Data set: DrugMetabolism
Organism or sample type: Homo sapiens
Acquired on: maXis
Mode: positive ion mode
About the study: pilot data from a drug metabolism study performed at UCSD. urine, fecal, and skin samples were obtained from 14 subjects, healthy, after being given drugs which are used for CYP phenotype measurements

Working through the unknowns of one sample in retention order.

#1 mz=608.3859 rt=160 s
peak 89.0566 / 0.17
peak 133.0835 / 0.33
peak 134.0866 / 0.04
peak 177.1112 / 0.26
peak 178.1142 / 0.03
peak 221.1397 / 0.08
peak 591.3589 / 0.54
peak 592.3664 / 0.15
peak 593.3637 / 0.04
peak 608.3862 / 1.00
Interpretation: HO-PEG13-OH, OCCOCCOCCOCCOCCOCCOCCOCCOCCOCCOCCOCCOCCO; C26H54O14, [M+NH4]+. No standard was run. A better scan would help confirm this. (p = 0.93).
Chance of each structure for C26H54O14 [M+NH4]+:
- HO-PEG13-OH, OCCOCCOCCOCCOCCOCCOCCOCCOCCOCCOCCOCCOCCO (93%)
- none of these (7%)
Peaks:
- 608.3862 precursor
- 591.3589 C26H55O14+ (loss of NH3)
- 177.1112 C8H17O4+ from *CCOCCOCCOCCO

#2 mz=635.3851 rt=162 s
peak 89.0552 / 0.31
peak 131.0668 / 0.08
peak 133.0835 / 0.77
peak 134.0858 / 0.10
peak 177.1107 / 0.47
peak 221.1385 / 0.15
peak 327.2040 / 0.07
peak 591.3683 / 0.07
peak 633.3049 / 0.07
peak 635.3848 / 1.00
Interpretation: Composition C28H59O15+; not identified further. A better scan would help confirm this.

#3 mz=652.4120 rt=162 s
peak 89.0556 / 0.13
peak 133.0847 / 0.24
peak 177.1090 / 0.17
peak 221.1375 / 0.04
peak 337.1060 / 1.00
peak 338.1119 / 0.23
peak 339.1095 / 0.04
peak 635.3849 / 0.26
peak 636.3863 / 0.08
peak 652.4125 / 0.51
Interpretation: Ion formula probably C28H62NO15+.

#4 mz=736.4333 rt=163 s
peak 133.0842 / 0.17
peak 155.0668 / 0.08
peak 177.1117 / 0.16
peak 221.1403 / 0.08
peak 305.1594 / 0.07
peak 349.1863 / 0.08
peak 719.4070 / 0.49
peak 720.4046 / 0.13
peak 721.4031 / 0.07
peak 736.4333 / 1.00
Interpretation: Ion formula probably C32H66NO17+. (p = 0.56).
Peaks:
- 736.4333 precursor
- 720.4046 C31H62NO17+ (loss of CH4)
- 719.4070 C32H63O17+ (loss of NH3)
- 349.1863 C16H29O8+
- 305.1594 C14H25O7+
- 177.1117 C8H17O4+
- 133.0842 C6H13O3+

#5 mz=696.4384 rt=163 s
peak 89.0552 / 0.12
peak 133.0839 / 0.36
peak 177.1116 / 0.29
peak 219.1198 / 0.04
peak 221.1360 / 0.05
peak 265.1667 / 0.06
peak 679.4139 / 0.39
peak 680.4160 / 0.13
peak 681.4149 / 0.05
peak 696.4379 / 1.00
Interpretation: Likely HO-PEG15-OH, OCCOCCOCCOCCOCCOCCOCCOCCOCCOCCOCCOCCOCCOCCOCCO (C30H62O16, [M+NH4]+). (p = 0.73).
Chance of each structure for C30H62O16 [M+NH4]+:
- HO-PEG15-OH, OCCOCCOCCOCCOCCOCCOCCOCCOCCOCCOCCOCCOCCOCCOCCO (73%)
- none of these (27%)
Peaks:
- 696.4379 precursor
- 679.4139 C30H63O16+ (loss of NH3)
- 221.1360 C10H21O5+ from *CCOCCOCCOCCOCCO
- 219.1198 C10H19O5+
- 177.1116 C8H17O4+ from *CCOCCOCCOCCO
- 133.0839 C6H13O3+ from *CCOCCOCCO

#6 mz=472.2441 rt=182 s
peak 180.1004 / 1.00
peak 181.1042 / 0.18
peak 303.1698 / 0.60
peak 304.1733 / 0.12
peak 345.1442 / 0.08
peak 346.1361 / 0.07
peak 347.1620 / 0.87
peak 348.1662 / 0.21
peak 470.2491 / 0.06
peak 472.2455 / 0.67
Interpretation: Ion formula probably C25H34N3O6+. (p = 0.58).
Peaks:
- 472.2455 precursor
- 346.1361 C17H20N3O5+
- 180.1004 C10H14NO2+

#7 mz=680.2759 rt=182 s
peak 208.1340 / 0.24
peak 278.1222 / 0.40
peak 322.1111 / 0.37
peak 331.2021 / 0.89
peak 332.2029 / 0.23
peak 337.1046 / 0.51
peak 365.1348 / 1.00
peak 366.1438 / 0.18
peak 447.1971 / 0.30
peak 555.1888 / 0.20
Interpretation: Formula candidates: C29H46NO17+ (score 0.13, explains 100%).

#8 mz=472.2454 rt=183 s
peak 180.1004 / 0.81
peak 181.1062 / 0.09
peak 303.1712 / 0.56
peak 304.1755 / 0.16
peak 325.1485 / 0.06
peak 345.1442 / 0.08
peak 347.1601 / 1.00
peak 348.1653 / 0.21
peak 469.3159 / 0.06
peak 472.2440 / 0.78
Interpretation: Formula candidates: C23H39NO7P+ (score 0.24, explains 82%).

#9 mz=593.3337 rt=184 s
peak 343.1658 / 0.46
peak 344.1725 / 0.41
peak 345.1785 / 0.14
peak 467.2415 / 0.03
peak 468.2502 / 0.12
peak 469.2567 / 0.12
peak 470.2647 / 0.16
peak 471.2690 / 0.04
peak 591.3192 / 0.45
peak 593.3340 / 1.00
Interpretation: Likely formula C33H44N4O6 ([M+H]+, ion C33H45N4O6+). Likely class: Tetrapyrroles and derivatives. (p = 0.87).
Chance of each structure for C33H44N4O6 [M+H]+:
- CCC1=C(C)C(=O)NC1CC1=NC(=Cc2[nH]c(CC3NC(=O)C(CC)C3C)c(C)c2CCC(=O)O)C(CCC(=O)O)=C1C (in silico) (12%)
- CCC=C(C)C(Cc1[nH]c(C=C2N=C(CC3NC(=O)C(C)=C3CC)C(C)=C2CCC(=O)O)c(CCC(=O)O)c1C)NC=O (4%)
- none of these (84%)
Peaks:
- 593.3340 precursor
- 469.2567 C28H37O6+
- 467.2415 C28H35O6+
- 344.1725 C22H22N3O+

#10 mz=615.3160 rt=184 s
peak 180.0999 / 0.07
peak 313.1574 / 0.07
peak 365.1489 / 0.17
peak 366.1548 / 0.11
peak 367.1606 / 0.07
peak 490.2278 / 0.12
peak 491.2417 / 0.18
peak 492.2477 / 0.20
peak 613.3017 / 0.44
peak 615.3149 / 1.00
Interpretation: Composition C33H44N4NaO6+; not identified further. Likely class: Tetrapyrroles and derivatives. (p = 0.96).
Peaks:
- 615.3149 precursor
- 366.1548 C22H21N3NaO+

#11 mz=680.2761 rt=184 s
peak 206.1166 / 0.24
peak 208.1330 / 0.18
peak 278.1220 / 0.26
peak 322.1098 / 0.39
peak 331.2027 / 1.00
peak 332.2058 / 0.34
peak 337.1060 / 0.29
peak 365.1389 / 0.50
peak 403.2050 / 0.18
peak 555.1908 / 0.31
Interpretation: Formula candidates: C29H46NO17+ (score 0.12, explains 97%).

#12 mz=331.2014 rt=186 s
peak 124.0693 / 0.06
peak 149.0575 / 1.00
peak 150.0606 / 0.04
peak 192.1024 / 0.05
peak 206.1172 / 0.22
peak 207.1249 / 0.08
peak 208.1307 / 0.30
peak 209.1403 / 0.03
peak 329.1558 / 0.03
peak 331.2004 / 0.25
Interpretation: Formula candidates: C19H27N2O3+ (score 0.70, explains 76%). If right, neutral C19H26N2O3, [M+H]+. If C19H27N2O3+: assigned ions: 208.1307 C12H18NO2+, 206.1172 C12H16NO2+, 192.1024 C11H14NO2+, 149.0575 C9H9O2+.

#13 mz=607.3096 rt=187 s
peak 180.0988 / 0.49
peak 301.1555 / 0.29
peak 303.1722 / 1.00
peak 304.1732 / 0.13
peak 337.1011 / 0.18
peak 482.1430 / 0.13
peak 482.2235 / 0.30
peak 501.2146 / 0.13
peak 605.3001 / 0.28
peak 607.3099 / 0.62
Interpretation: Likely formula C33H42N4O7 ([M+H]+, ion C33H43N4O7+). A better scan would help confirm this. (p = 0.83).
Peaks:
- 607.3099 precursor
- 482.2235 C26H32N3O6+
- 337.1011 C15H17N2O7+

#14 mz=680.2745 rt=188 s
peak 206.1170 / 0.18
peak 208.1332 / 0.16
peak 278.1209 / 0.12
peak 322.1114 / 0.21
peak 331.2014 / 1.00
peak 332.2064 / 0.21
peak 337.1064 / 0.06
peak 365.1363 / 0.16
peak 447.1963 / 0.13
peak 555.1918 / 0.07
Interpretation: Formula candidates: C29H46NO17+ (score 0.20, explains 100%).

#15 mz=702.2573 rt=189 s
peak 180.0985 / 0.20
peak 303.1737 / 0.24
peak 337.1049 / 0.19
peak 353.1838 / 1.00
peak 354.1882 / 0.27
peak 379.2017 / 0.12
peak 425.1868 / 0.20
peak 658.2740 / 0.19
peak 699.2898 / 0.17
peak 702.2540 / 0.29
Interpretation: Formula candidates: C31H44NO17+ (score 0.16, explains 80%).

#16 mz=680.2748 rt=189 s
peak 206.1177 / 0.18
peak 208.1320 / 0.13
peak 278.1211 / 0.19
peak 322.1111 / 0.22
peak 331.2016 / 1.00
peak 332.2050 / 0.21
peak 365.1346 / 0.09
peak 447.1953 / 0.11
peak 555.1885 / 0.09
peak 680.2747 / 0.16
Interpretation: Formula candidates: C29H46NO17+ (score 0.13, explains 100%).

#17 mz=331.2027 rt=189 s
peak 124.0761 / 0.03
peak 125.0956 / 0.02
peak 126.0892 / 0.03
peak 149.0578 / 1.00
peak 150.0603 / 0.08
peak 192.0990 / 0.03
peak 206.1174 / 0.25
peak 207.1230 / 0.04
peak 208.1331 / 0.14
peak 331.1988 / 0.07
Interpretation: Formula candidates: C19H27N2O3+ (score 0.24, explains 66%).

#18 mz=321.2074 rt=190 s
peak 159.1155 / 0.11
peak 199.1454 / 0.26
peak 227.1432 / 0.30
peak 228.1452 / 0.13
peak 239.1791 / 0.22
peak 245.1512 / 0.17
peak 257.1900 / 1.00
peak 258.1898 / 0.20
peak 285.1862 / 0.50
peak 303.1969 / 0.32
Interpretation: Likely formula C19H28O4 ([M+H]+, ion C19H29O4+). (p = 0.89).
Peaks:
- 303.1969 C19H27O3+ (loss of H2O)
- 285.1862 C19H25O2+ (loss of 2 H2O)
- 257.1900 C18H25O+ (loss of CH2O2 + H2O)
- 245.1512 C16H21O2+ (loss of C3H8O2)
- 239.1791 C18H23+ (loss of CH6O4)
- 227.1432 C16H19O+ (loss of C3H10O3)
- 199.1454 C15H19+
- 159.1155 C12H15+

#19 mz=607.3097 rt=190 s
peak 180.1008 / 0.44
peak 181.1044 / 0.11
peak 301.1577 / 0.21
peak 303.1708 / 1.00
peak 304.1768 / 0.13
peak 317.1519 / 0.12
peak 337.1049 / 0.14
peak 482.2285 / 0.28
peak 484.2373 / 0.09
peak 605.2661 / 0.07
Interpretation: Likely formula C33H42N4O7 ([M+H]+, ion C33H43N4O7+). A better scan would help confirm this. (p = 0.83).
Peaks:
- 484.2373 C26H34N3O6+
- 317.1519 C22H21O2+
- 301.1577 C22H21O+
- 180.1008 C10H14NO2+

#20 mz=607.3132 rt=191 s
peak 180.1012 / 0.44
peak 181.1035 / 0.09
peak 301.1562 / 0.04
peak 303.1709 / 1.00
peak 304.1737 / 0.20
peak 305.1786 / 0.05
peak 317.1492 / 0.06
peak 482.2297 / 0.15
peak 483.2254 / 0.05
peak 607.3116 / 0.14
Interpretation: Likely formula C33H42N4O7 ([M+H]+, ion C33H43N4O7+). Likely class: Tetrapyrroles and derivatives. (p = 0.85).
Peaks:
- 180.1012 C10H14NO2+

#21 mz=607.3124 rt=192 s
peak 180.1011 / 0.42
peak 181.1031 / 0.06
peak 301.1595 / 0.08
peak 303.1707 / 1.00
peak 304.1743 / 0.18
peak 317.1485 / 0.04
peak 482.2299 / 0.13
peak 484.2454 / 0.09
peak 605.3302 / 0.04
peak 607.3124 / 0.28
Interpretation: Likely formula C33H42N4O7 ([M+H]+, ion C33H43N4O7+). Likely class: Tetrapyrroles and derivatives. (p = 0.84).
Peaks:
- 607.3124 precursor
- 301.1595 C22H21O+
- 180.1011 C10H14NO2+

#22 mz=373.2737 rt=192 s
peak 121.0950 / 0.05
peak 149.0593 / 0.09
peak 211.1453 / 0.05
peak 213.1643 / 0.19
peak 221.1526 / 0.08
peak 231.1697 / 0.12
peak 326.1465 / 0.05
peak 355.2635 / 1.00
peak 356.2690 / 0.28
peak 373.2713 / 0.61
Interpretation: Likely formula C24H36O3 ([M+H]+, ion C24H37O3+). (p = 0.77).
Peaks:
- 373.2713 precursor
- 355.2635 C24H35O2+ (loss of H2O)
- 221.1526 C14H21O2+
- 213.1643 C16H21+
- 211.1453 C16H19+
- 149.0593 C9H9O2+

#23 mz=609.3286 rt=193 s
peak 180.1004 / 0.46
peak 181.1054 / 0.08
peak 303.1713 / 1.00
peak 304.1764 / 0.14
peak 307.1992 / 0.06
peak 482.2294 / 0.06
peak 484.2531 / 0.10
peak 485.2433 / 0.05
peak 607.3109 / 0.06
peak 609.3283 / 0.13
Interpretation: Likely formula C33H44N4O7 ([M+H]+, ion C33H45N4O7+). A better scan would help confirm this. (p = 0.81).
Chance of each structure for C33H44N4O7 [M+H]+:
- CCC1=C(C)C(Cc2[nH]c(Cc3[nH]c(CC4NC(=O)C(C)=C4CCO)c(C)c3CCC(=O)O)c(CCC(=O)O)c2C)NC1=O (25%)
- CC=C1C(=O)NC(Cc2[nH]c(Cc3[nH]c(=CC4NC(=O)C(C)C4CC)c(=CO)c3CCC(=O)O)c(CCC(=O)O)c2C)C1C (3%)
- CCC1C(=O)NC(Cc2[nH]c(Cc3[nH]c(C=C4NC(=O)C(C)C4CC)c(C)c3CCC(=O)O)c(CCC(=O)O)c2C)C1=CO (3%)
- none of these (69%)
Peaks:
- 609.3283 precursor
- 485.2433 C30H33N2O4+
- 180.1004 C10H14NO2+

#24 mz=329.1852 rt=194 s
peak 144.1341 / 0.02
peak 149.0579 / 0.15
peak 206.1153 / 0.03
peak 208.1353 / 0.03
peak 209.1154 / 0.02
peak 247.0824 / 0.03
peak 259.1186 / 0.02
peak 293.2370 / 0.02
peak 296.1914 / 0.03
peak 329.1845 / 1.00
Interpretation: Likely formula C17H26N2O3 ([M+Na]+, ion C17H26N2NaO3+). Another ion of the same compound would help confirm this. (p = 0.75)

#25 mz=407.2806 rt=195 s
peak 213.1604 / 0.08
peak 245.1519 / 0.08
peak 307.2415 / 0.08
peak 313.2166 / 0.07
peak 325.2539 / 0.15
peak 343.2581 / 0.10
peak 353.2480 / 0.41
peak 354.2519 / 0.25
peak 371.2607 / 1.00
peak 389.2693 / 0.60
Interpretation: Likely formula C24H38O5 ([M+H]+, ion C24H39O5+). (p = 0.84).
Peaks:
- 389.2693 C24H37O4+ (loss of H2O)
- 353.2480 C24H33O2+ (loss of 3 H2O)
- 343.2581 C23H35O2+ (loss of CH2O2 + H2O)
- 325.2539 C23H33O+ (loss of CH6O4)
- 313.2166 C21H29O2+ (loss of C3H10O3)
- 307.2415 C23H31+
- 245.1519 C16H21O2+

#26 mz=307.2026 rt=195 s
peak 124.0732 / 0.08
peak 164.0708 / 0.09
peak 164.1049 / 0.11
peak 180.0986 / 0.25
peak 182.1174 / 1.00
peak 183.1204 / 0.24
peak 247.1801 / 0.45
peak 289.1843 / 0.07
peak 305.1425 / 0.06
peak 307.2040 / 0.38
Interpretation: Likely formula C17H26N2O3 ([M+H]+, ion C17H27N2O3+). A better scan would help confirm this. (p = 0.75).
Peaks:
- 247.1801 C15H23N2O+ (loss of C2H4O2)
- 182.1174 C10H16NO2+
- 164.1049 C10H14NO+
- 164.0708 C9H10NO2+

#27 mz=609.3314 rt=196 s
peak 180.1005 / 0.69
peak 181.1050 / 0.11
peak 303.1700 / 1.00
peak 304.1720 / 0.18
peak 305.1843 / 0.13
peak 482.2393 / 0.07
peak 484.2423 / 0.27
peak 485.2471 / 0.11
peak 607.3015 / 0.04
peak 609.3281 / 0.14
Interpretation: Likely formula C33H44N4O7 ([M+H]+, ion C33H45N4O7+). (p = 0.83).
Chance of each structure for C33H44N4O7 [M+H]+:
- CCC1=C(C)C(Cc2[nH]c(Cc3[nH]c(CC4NC(=O)C(C)=C4CCO)c(C)c3CCC(=O)O)c(CCC(=O)O)c2C)NC1=O (30%)
- CC=C1C(=O)NC(Cc2[nH]c(Cc3[nH]c(=CC4NC(=O)C(C)C4CC)c(=CO)c3CCC(=O)O)c(CCC(=O)O)c2C)C1C (4%)
- CCC1C(=O)NC(Cc2[nH]c(Cc3[nH]c(C=C4NC(=O)C(C)C4CC)c(C)c3CCC(=O)O)c(CCC(=O)O)c2C)C1=CO (4%)
- none of these (62%)
Peaks:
- 609.3281 precursor
- 482.2393 C30H32N3O3+
- 305.1843 C17H25N2O3+
- 180.1005 C10H14NO2+

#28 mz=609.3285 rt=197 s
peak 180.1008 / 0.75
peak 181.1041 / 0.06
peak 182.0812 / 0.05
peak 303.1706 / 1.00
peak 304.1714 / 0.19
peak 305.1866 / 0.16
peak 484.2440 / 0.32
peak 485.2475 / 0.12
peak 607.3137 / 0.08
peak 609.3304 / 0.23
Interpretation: Likely formula C33H44N4O7 ([M+H]+, ion C33H45N4O7+). Likely class: Tetrapyrroles and derivatives. A better scan would help confirm this. (p = 0.81).
Chance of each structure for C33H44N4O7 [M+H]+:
- CCC1=C(C)C(Cc2[nH]c(Cc3[nH]c(CC4NC(=O)C(C)=C4CCO)c(C)c3CCC(=O)O)c(CCC(=O)O)c2C)NC1=O (25%)
- CC=C1C(=O)NC(Cc2[nH]c(Cc3[nH]c(=CC4NC(=O)C(C)C4CC)c(=CO)c3CCC(=O)O)c(CCC(=O)O)c2C)C1C (3%)
- CCC1C(=O)NC(Cc2[nH]c(Cc3[nH]c(C=C4NC(=O)C(C)C4CC)c(C)c3CCC(=O)O)c(CCC(=O)O)c2C)C1=CO (3%)
- none of these (69%)
Peaks:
- 609.3304 precursor
- 182.0812 C9H12NO3+
- 180.1008 C10H14NO2+

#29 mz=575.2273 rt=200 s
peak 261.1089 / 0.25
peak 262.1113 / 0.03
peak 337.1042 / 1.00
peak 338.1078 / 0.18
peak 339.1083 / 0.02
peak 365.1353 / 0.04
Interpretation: Ion formula probably C31H36NaO9+. (p = 0.60)

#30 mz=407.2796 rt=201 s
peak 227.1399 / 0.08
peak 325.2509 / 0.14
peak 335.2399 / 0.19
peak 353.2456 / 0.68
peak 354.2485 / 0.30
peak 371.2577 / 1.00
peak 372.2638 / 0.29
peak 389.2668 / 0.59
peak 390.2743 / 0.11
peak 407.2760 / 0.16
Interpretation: [M+H]+ of C24H38O5; probably 3-alpha-7-beta-12-keto, CC(CCC(=O)O)C1CCC2C3C(O)CC4CC(O)CCC4(C)C3CC(=O)C12C or a near isomer. Likely class: Steroids and steroid derivatives. (p = 0.74).
Chance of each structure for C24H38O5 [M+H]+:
- 3-alpha-7-beta-12-keto, CC(CCC(=O)O)C1CCC2C3C(O)CC4CC(O)CCC4(C)C3CC(=O)C12C (24%)
- CC(CCC(=O)O)C1CCC2C3C(=O)CC4CC(O)CCC4(C)C3C(O)CC12C (9%)
- 3alpha,12beta-Dihydroxy-11-oxo-5beta-cholan-24-oic Acid, CC(CCC(=O)O)C1CCC2C3CCC4CC(O)CCC4(C)C3C(=O)C(O)C12C (8%)
- CC(CCC(=O)O)C1CC(=O)C2C3CCC4CC(O)CCC4(C)C3CC(O)C12C (3%)
- none of these (56%)
Peaks:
- 407.2760 precursor
- 389.2668 C24H37O4+ (loss of H2O)
- 371.2577 C24H35O3+ (loss of 2 H2O)
- 353.2456 C24H33O2+ (loss of 3 H2O)
- 325.2509 C23H33O+ (loss of CH6O4)

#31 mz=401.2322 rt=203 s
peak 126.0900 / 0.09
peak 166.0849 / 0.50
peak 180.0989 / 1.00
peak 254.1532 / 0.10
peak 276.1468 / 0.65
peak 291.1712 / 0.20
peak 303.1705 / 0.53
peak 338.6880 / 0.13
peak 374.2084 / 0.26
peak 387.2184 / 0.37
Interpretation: Formula candidates: C25H29N4O+ (score 0.12, explains 80%).

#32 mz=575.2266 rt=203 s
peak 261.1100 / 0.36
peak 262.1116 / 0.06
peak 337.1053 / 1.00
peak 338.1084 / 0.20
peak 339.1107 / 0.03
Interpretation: Ion formula probably C31H36NaO9+. (p = 0.60)

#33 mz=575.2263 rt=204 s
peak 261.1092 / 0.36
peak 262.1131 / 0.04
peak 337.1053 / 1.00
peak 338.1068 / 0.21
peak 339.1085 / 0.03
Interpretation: Ion formula probably C31H36NaO9+. (p = 0.60)

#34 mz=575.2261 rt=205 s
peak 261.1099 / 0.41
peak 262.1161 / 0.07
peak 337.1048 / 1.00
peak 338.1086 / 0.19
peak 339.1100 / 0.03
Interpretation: Ion formula probably C31H36NaO9+. (p = 0.60)
